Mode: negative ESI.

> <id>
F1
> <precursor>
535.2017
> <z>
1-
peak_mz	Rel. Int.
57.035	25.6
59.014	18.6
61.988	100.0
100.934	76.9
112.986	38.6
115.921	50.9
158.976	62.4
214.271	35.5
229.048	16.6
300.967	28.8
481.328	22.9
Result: Small ions: 59.014 C2H3O2-, 57.035 C3H5O-. No confident formula. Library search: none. RT = 155 s Energy setting: 28.

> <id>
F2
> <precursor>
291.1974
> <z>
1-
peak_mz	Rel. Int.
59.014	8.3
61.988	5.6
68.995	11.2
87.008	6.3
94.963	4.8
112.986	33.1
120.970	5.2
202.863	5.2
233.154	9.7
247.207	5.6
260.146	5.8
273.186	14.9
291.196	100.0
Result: Tentative composition C18H27O3-. May be an in-source fragment. RT = 155 s Energy setting: 28.

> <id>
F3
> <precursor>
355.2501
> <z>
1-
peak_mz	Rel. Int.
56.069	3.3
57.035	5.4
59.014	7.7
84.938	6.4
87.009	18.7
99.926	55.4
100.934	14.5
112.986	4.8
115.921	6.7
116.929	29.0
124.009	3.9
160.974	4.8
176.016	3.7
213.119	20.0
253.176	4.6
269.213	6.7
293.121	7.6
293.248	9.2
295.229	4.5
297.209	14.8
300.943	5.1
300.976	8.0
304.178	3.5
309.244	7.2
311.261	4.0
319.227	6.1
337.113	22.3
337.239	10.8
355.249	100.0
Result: Tentative composition C20H35O5-. A better scan would help confirm this. The spectrum may be mixed. RT = 155 s Energy setting: 28.

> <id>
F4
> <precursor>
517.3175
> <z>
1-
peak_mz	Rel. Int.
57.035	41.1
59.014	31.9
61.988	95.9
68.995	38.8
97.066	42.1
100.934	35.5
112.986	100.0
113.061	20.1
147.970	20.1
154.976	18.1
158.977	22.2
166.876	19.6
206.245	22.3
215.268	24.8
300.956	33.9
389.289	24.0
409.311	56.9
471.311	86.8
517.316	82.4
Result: Tentative composition C30H45O7-. Much of the strong signal is not assigned to this ion. The spectrum may be mixed. RT = 156 s Energy setting: 28.

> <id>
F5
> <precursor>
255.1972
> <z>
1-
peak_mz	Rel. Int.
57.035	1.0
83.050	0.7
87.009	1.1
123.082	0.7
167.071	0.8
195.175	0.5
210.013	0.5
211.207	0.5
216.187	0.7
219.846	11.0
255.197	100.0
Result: The ion is C15H27O3-. May be an in-source fragment. RT = 157 s Energy setting: 28.

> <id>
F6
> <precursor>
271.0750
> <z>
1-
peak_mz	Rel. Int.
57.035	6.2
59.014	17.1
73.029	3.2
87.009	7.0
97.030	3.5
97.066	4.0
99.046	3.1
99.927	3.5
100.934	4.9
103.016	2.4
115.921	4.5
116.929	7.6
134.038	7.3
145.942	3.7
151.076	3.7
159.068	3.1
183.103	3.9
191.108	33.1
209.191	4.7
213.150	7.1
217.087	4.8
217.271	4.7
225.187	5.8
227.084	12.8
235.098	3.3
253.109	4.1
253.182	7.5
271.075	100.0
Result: Precursor loses CO2 to 227.084. Ranked ion formulas (unconfirmed): C13H16ClO4- (score 0.57, explains 56%); C12H16O5P- (score 0.15, explains 52%). The first would be C13H17ClO4 as [M-H]-. If C13H16ClO4-: fragments: 235.098 C13H15O4-, 227.084 C12H16ClO2-, 217.087 C13H13O3-, 191.108 C12H15O2-, 183.103 C10H15O3-, 151.076 C9H11O2-, 99.046 C5H7O2-, 97.066 C6H9O-, 97.030 C5H5O2-, 87.009 C3H3O3-, 73.029 C3H5O2-, 59.014 C2H3O2-, 57.035 C3H5O-. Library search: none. The spectrum may be mixed. RT = 157 s Energy setting: 28.

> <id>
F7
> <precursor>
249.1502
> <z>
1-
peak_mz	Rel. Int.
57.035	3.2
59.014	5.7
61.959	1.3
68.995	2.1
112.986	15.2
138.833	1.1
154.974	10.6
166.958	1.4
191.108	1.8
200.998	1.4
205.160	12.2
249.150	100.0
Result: The ion is C15H21O3-. RT = 158 s Energy setting: 28.

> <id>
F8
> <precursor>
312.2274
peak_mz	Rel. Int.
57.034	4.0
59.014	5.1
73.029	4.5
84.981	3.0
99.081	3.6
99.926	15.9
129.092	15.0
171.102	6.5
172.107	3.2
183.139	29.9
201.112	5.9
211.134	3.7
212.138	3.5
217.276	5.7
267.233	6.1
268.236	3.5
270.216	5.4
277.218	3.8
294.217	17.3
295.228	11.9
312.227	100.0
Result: Precursor loses H2O to 294.217. Small ions: 129.092 C7H13O2-, 59.014 C2H3O2-, 57.034 C3H5O-. No confident formula. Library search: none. RT = 158 s Energy setting: 28.

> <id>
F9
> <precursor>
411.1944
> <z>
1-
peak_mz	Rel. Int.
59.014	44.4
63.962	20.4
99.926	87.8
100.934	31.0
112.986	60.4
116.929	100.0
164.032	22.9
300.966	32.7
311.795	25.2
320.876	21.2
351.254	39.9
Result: Tentative composition C22H32ClO5-. This ion alone may not settle the call. Much of the strong signal is not assigned to this ion. The spectrum may be mixed. RT = 161 s Energy setting: 28.

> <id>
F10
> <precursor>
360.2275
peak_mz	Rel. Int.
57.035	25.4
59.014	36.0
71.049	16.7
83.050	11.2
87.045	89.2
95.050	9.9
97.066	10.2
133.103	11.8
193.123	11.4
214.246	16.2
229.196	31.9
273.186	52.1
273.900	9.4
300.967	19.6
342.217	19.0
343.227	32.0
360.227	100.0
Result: Tentative composition C22H31O4-. What was isolated is the M+1 isotope of that ion. Confidence 0.75. RT = 163 s Energy setting: 28.

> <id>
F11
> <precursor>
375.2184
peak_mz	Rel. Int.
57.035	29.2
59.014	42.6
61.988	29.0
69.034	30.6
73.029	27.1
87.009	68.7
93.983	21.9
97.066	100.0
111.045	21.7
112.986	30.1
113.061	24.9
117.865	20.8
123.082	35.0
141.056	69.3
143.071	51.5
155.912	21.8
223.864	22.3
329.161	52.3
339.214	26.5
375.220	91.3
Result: Tentative composition C22H31O5-. Confidence 0.88. The spectrum may be mixed. RT = 163 s Energy setting: 28.
Peak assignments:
  57.035: C3H5O-
  59.014: C2H3O2-
  73.029: C3H5O2-
  87.009: C3H3O3-
  97.066: C6H9O-
  111.045: C6H7O2-
  113.061: C6H9O2-
  123.082: C8H11O-
  141.056: C7H9O3-
  143.071: C7H11O3-
  375.220: C22H31O5- precursor

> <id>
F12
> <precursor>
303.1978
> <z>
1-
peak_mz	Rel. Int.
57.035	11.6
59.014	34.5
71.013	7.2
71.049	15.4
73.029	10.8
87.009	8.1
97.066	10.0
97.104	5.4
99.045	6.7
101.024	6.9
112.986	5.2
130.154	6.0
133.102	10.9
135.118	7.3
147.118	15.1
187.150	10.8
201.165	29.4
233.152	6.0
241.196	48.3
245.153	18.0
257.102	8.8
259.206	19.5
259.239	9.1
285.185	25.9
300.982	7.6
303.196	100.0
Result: A weak lead: FA 19:5;O, C19H28O3, [M-H]-. Confidence 0.50. RT = 164 s Energy setting: 28.
Peak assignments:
  57.035: C3H5O-
  59.014: C2H3O2-
  71.013: C3H3O2-
  73.029: C3H5O2-
  87.009: C3H3O3-
  97.066: C6H9O-
  99.045: C5H7O2-
  101.024: C4H5O3-
  133.102: C10H13-
  135.118: C10H15-
  147.118: C11H15-
  187.150: C14H19-
  201.165: C15H21-
  241.196: C18H25- loss of CH2O3
  303.196: C19H27O3- precursor

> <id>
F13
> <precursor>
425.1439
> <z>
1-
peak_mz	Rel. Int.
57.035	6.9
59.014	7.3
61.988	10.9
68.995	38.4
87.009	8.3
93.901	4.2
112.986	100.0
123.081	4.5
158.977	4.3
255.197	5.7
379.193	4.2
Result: Small ions: 87.009 C3H3O3-, 59.014 C2H3O2-, 57.035 C3H5O-. No confident formula. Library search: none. The spectrum may be mixed. RT = 164 s Energy setting: 28.

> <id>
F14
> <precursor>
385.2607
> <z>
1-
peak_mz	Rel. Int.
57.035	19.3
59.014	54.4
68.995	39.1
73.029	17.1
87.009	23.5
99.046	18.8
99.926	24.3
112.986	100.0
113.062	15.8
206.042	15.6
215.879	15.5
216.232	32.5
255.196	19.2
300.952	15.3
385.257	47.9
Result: Small ions: 99.046 C5H7O2-, 87.009 C3H3O3-, 59.014 C2H3O2-, 57.035 C3H5O-. No confident formula. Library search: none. The spectrum may be mixed. RT = 166 s Energy setting: 28.

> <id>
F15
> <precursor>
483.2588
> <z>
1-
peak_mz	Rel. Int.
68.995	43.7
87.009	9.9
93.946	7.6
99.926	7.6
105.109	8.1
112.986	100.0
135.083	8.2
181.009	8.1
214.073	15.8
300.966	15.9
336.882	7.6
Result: Tentative composition C23H38F3O7-. This ion alone may not settle the call. Confidence 0.74. The spectrum may be mixed. RT = 167 s Energy setting: 28.
Peak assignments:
  68.995: CF3-
  87.009: C3H3O3-
  105.109: C6H14F-
  112.986: C2F3O2-

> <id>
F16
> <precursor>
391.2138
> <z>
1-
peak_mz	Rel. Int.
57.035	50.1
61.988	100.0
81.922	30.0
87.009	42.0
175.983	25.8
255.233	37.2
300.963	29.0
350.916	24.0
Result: Tentative composition C22H31O6-. A better scan would help confirm this. Much of the strong signal is not assigned to this ion. The spectrum may be mixed. RT = 167 s Energy setting: 28.

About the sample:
Organism: Mus musculus
Mass spectrometer: Thermo Q Exactive HF hybrid Orbitrap
Material: liver
Medium: standard chow diet
Study: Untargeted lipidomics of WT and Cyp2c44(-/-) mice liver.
